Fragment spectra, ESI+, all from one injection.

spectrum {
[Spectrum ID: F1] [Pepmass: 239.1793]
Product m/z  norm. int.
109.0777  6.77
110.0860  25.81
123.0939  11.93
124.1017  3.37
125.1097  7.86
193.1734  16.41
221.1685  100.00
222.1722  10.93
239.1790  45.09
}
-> Losses from the precursor: H2O to 221.1685, CH2O2 to 193.1734. By mass alone: 109.0777 C6H9N2+. No formula scored well. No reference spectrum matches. Eluted at 185 s.

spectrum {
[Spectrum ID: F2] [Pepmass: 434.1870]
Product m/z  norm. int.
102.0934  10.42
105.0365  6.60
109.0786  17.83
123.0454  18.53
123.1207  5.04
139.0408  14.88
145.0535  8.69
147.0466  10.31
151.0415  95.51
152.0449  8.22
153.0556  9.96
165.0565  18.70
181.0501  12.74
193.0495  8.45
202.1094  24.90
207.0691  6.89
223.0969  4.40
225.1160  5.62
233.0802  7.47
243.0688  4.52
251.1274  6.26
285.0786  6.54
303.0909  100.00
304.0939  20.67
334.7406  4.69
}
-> Best ion formula, uncertain: C22H28NO8+. Eluted at 176 s.

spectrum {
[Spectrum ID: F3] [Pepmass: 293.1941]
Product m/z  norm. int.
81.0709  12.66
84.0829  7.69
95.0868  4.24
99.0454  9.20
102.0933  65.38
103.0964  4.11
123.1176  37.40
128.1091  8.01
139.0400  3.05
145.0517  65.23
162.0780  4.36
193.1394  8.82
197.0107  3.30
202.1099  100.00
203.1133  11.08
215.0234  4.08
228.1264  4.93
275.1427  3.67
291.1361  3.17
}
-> By mass alone: 128.1091 C7H14NO+, 123.1176 C9H15+, 102.0933 C5H12NO+, 84.0829 C5H10N+, 81.0709 C6H9+. No formula scored well. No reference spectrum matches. Eluted at 160 s.

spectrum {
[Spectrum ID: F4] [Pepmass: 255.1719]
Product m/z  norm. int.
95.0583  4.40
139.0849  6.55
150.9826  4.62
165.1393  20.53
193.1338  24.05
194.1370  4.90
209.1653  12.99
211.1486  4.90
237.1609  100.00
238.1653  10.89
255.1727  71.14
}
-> Losses from the precursor: H2O to 237.1609, CH2O2 to 209.1653. Tentative formulas, best first: C13H23N2O3+, score 0.55. If right, neutral C13H22N2O3, [M+H]+. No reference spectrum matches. Eluted at 134 s.

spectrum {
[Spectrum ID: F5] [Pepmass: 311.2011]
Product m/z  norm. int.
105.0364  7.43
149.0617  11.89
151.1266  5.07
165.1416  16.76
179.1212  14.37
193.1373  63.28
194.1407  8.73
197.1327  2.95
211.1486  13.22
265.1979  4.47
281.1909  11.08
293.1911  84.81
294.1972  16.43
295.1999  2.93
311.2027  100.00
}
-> Losses from the precursor: H2O to 293.1911, CH2O to 281.1909, C6H10O4 to 165.1416. No formula scored well. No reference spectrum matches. Eluted at 194 s.

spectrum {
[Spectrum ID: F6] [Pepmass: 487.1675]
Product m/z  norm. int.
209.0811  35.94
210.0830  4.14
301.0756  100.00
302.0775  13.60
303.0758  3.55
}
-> Tentative formulas, best first: C19H27N4O11+, score 0.09. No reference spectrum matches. Eluted at 159 s.

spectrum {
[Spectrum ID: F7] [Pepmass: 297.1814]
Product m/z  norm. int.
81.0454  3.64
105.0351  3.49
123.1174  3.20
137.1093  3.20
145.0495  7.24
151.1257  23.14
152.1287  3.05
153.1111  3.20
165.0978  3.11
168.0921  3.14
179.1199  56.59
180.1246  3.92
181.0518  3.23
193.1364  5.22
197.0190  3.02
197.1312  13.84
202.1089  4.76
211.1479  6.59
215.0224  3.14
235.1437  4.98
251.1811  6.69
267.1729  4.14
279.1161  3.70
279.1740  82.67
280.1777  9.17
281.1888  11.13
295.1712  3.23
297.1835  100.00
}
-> Losses from the precursor: C6H10O4 to 151.1257. Best ion formula, uncertain: C15H25N2O4+. This scan alone may not settle the call. Eluted at 174 s.
Structure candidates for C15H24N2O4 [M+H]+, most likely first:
CC(C)C1(C)OC(O)(C2CCCN2C(=O)C2CC2)NC1=O (15%)
something else (85%)

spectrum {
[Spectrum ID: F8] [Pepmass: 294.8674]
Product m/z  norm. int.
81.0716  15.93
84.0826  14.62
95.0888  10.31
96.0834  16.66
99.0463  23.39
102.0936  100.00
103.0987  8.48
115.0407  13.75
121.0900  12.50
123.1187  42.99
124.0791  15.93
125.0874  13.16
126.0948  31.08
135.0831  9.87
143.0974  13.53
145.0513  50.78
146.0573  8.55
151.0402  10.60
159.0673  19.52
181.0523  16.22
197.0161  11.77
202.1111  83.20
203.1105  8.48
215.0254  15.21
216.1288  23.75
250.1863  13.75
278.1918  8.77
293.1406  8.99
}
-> By mass alone: 84.0826 C5H10N+, 81.0716 C6H9+. No formula scored well. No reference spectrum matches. Eluted at 190 s.

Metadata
Organism or sample type: Homo sapiens
MS platform: maXis
Preparation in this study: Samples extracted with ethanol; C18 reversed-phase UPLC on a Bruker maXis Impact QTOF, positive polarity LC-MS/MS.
Run details: material: oral cavity swab; clinical group: healthy late preterm infant; method: C18 RP-UPLC maXis Impact positive mode
